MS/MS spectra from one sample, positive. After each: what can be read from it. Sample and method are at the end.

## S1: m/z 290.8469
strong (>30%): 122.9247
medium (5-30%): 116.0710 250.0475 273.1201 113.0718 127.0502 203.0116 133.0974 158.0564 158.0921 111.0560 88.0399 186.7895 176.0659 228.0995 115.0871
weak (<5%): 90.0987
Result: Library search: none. No confident formula. Small ions: 88.0399 C3H6NO2+. It comes off at 0.6 min.

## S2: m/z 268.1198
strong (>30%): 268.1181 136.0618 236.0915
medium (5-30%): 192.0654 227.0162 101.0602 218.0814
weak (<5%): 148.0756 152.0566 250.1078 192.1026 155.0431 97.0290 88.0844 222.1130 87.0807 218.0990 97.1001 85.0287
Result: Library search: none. No confident formula. Small ions: 148.0756 C9H10NO+, 136.0618 C5H6N5+, 101.0602 C5H9O2+. Commonly read as 136.0618 (protonated adenine), though other structures fit. It comes off at 1.0 min.

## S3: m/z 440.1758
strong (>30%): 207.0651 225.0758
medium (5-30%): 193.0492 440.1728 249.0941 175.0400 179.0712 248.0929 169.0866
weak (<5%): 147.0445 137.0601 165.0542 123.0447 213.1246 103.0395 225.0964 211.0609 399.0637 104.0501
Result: [M+NH4]+ of C17H26O12; probably Lamiide, COC(=O)C1=COC(OC2OC(CO)C(O)C(O)C2O)C2C1(O)CC(O)C2(C)O or a near isomer. Class: Prenol lipids. (p = 0.72). It comes off at 2.5 min.
Possible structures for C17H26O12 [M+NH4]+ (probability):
- Lamiide, COC(=O)C1=COC(OC2OC(CO)C(O)C(O)C2O)C2C1(O)CC(O)C2(C)O (19%)
- other (81%)
Fragment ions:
- 440.1728 C17H30NO12+ precursor
- 225.0758 C11H13O5+
- 207.0651 C11H11O4+
- 193.0492 C10H9O4+
- 179.0712 C10H11O3+
- 175.0400 C10H7O3+
- 169.0866 C9H13O3+
- 147.0445 C9H7O2+
- 137.0601 C8H9O2+

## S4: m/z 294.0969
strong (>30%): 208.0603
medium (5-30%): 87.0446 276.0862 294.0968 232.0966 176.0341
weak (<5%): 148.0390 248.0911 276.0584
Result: Ion C14H16NO6+, likely [M+H]+ of C14H15NO6; structure open. (p = 0.72). It comes off at 3.2 min.
Fragment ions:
- 294.0968 C14H16NO6+ precursor
- 232.0966 C13H14NO3+ loss of CH2O3
- 208.0603 C10H10NO4+ loss of C4H6O2
- 176.0341 C9H6NO3+
- 87.0446 C4H7O2+

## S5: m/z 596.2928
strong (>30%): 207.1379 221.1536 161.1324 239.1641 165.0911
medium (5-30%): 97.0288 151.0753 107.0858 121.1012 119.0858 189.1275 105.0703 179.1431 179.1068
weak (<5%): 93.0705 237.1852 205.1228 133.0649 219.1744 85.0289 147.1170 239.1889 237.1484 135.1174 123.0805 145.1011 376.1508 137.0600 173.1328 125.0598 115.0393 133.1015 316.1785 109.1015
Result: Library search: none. Candidate ion formulas, none certain: C26H46NO14+ (score 0.28, explains 100%). Small ions: 161.1324 C12H17+, 121.1012 C9H13+, 119.0858 C9H11+, 107.0858 C8H11+, 105.0703 C8H9+, 97.0288 C5H5O2+. It comes off at 3.4 min.

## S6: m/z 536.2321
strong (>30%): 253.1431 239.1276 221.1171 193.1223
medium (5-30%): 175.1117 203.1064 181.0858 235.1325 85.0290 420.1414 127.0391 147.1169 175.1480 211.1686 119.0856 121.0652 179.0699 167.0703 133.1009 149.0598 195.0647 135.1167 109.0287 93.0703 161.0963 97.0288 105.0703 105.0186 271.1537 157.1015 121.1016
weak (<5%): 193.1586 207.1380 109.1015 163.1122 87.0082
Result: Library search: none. No confident formula. Small ions: 157.1015 C12H13+, 147.1169 C11H15+, 135.1167 C10H15+, 127.0391 C6H7O3+, 121.1016 C9H13+, 121.0652 C8H9O+, 119.0856 C9H11+, 109.0287 C6H5O2+, 105.0703 C8H9+, 105.0186 C3H5O4+, 97.0288 C5H5O2+, 93.0703 C7H9+, 85.0290 C4H5O2+. It comes off at 3.4 min.

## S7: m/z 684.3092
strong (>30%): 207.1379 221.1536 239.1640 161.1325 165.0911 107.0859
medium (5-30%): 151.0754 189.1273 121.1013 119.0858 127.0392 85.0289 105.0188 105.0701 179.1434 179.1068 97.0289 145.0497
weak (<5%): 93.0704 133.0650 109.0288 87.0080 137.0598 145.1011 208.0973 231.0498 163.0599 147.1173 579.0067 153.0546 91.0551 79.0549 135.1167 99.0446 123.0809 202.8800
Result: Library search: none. No confident formula. Small ions: 161.1325 C12H17+, 145.0497 C6H9O4+, 127.0392 C6H7O3+, 121.1013 C9H13+, 119.0858 C9H11+, 107.0859 C8H11+, 105.0701 C8H9+, 105.0188 C3H5O4+, 97.0289 C5H5O2+, 85.0289 C4H5O2+. It comes off at 3.5 min.

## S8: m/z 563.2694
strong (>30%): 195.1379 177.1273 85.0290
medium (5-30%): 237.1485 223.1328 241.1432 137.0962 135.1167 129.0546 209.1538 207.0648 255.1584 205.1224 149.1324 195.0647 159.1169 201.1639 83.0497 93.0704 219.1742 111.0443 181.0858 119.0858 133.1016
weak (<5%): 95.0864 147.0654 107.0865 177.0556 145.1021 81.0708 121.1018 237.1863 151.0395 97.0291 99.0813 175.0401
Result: Best ion formula, uncertain: C26H43O13+. (p = 0.89). It comes off at 3.6 min.
Fragment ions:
- 241.1432 C13H21O4+
- 237.1485 C14H21O3+
- 223.1328 C13H19O3+
- 219.1742 C15H23O+
- 209.1538 C13H21O2+
- 207.0648 C11H11O4+
- 205.1224 C13H17O2+
- 201.1639 C15H21+
- 195.1379 C12H19O2+
- 181.0858 C10H13O3+
- 177.1273 C12H17O+
- 177.0556 C10H9O3+
- 159.1169 C12H15+
- 149.1324 C11H17+
- 147.0654 C6H11O4+
- 137.0962 C9H13O+
- 135.1167 C10H15+
- 133.1016 C10H13+
- 129.0546 C6H9O3+
- 119.0858 C9H11+
- 111.0443 C6H7O2+
- 107.0865 C8H11+
- 95.0864 C7H11+
- 93.0704 C7H9+
- 85.0290 C4H5O2+
- 83.0497 C5H7O+

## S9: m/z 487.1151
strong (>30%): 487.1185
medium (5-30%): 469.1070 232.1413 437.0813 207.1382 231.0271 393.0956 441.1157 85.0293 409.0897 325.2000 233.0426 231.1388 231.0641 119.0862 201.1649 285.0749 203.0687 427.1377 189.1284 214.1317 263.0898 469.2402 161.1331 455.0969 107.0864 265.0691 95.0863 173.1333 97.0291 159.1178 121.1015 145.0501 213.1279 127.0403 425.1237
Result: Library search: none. No confident formula. Mass differences fit H2O to 469.1070. Small ions: 173.1333 C13H17+, 161.1331 C12H17+, 145.0501 C6H9O4+, 121.1015 C9H13+, 119.0862 C9H11+, 97.0291 C5H5O2+, 95.0863 C7H11+. It comes off at 3.6 min.

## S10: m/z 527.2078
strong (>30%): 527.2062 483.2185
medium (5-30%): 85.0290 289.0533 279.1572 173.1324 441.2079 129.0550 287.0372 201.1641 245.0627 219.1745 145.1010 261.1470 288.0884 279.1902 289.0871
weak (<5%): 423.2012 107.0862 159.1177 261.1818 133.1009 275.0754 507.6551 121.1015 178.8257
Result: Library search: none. No confident formula. Mass differences fit CO2 to 483.2185, C3H2O3 to 441.2079. Small ions: 173.1324 C13H17+, 159.1177 C12H15+, 145.1010 C11H13+, 129.0550 C6H9O3+, 121.1015 C9H13+, 107.0862 C8H11+, 85.0290 C4H5O2+. It comes off at 3.7 min.

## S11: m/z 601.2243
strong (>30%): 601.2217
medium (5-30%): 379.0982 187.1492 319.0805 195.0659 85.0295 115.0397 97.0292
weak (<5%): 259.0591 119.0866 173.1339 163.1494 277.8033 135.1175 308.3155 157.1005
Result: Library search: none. No confident formula. Small ions: 135.1175 C10H15+, 115.0397 C5H7O3+, 97.0292 C5H5O2+. It comes off at 3.8 min.

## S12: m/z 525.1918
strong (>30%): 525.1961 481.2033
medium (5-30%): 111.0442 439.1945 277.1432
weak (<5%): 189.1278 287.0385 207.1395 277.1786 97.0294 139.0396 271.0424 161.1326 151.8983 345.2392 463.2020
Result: Best ion formula, uncertain: C23H34NaO12+. Another ion of the same compound would help confirm this. It comes off at 3.9 min.

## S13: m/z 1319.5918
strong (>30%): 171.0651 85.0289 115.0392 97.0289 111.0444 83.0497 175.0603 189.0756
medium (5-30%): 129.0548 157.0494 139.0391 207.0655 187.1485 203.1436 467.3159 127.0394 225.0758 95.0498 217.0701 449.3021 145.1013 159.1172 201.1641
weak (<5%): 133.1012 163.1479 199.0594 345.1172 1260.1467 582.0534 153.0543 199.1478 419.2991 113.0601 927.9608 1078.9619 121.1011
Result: Best ion formula, uncertain: C60H96NaO30+. Another ion of the same compound would help confirm this. (p = 0.55). It comes off at 4.0 min.
Fragment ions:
- 225.0758 C11H13O5+
- 207.0655 C11H11O4+
- 203.1436 C14H19O+
- 201.1641 C15H21+
- 189.0756 C8H13O5+
- 187.1485 C14H19+
- 175.0603 C7H11O5+
- 171.0651 C8H11O4+
- 163.1479 C12H19+
- 159.1172 C12H15+
- 157.0494 C7H9O4+
- 145.1013 C11H13+
- 139.0391 C7H7O3+
- 133.1012 C10H13+
- 129.0548 C6H9O3+
- 127.0394 C6H7O3+
- 115.0392 C5H7O3+
- 111.0444 C6H7O2+
- 97.0289 C5H5O2+
- 95.0498 C6H7O+
- 85.0289 C4H5O2+
- 83.0497 C5H7O+

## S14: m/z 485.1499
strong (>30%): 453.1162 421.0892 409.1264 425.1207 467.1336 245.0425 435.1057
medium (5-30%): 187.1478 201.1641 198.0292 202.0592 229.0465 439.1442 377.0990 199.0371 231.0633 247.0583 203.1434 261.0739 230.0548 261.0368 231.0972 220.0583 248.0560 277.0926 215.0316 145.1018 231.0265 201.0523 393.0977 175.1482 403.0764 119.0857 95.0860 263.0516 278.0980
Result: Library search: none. No confident formula. Small ions: 145.1018 C11H13+, 119.0857 C9H11+, 95.0860 C7H11+. It comes off at 4.1 min.

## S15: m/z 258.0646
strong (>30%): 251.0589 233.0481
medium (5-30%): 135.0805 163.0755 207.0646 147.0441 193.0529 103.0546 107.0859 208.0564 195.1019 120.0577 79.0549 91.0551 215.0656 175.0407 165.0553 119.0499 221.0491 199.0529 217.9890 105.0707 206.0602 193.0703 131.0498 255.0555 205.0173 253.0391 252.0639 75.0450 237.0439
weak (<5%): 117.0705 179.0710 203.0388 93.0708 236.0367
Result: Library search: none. No confident formula. Small ions: 107.0859 C8H11+, 105.0707 C8H9+, 103.0546 C8H7+, 79.0549 C6H7+. It comes off at 4.4 min.

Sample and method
Source: Stachytarpheta cayennensis
Instrument: Q Exactive
Sample metadata: material: plant; extract: methanol-water (4:1); latitude and longitude as deposited: 21.64 N, 158.05 W; method: C18 reverse phase, positive mode, Q Exactive
Data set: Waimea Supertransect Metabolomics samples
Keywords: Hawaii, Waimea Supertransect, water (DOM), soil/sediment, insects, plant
